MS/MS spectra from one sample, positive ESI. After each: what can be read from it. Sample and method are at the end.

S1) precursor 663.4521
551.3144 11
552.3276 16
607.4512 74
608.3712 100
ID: The ion is C42H64O4P+. This scan alone may not settle the call. Much of the strong signal is not assigned to this ion. It comes off at 1257 s.

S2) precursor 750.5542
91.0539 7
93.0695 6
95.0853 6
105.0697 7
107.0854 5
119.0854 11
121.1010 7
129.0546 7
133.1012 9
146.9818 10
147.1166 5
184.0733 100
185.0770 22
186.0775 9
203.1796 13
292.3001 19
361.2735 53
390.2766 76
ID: Small ions: 133.1012 C10H13+, 129.0546 C6H9O3+, 121.1010 C9H13+, 119.0854 C9H11+, 105.0697 C8H9+, 95.0853 C7H11+, 93.0695 C7H9+, 91.0539 C7H7+. It comes off at 1261 s.

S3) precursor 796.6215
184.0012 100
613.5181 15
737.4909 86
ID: Tentatively the lipid PC 38:2 (C46H88NO8P, [M+H-H2O]+). Estimated probability 0.68. It comes off at 1266 s.

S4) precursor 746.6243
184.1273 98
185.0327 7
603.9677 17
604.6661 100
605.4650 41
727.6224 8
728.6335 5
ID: Tentative composition C42H86N2O6P+. What was isolated is the M+1 isotope of that ion. It comes off at 1267 s.

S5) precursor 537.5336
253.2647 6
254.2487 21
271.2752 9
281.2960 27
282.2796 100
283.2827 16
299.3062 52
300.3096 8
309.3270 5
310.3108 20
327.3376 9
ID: Tentatively N-[2-(hexadecanoylamino)ethyl]hexadecanamide, CCCCCCCCCCCCCCCC(=O)NCCNC(=O)CCCCCCCCCCCCCCC or a related isomer (C34H68N2O2, [M+H]+). Likely class: Fatty Acyls. Estimated probability 0.56. It comes off at 1271 s.
Chance of each structure for C34H68N2O2 [M+H]+: N-[2-(hexadecanoylamino)ethyl]hexadecanamide, CCCCCCCCCCCCCCCC(=O)NCCNC(=O)CCCCCCCCCCCCCCC, p=0.56; CCCCCCCCCCCCCCCCCC(=O)NCCNC(=O)CCCCCCCCCCCCC (in silico), p=0.04; none of these, p=0.40

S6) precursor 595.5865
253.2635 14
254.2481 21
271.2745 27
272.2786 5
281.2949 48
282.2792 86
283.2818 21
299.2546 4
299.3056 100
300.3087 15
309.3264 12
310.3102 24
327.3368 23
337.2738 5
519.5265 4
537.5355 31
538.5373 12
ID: Candidate ion formulas, none certain: C36H75N4O2+, score 0.16. It comes off at 1273 s.

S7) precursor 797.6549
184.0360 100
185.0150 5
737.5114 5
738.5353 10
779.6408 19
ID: [M+H]+ of SM 41:3;O2, C46H89N2O6P. This scan alone may not settle the call. Estimated probability 0.91. It comes off at 1280 s.

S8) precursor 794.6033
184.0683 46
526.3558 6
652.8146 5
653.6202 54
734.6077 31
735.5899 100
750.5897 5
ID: Probably PC O-38:5, C46H84NO7P, as [M+H]+. Estimated probability 0.78. It comes off at 1287 s.

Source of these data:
Organism: Homo sapiens
Method: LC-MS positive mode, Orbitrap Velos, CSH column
Extract: modified Folch chloroform/methanol
Material: plasma
Dataset: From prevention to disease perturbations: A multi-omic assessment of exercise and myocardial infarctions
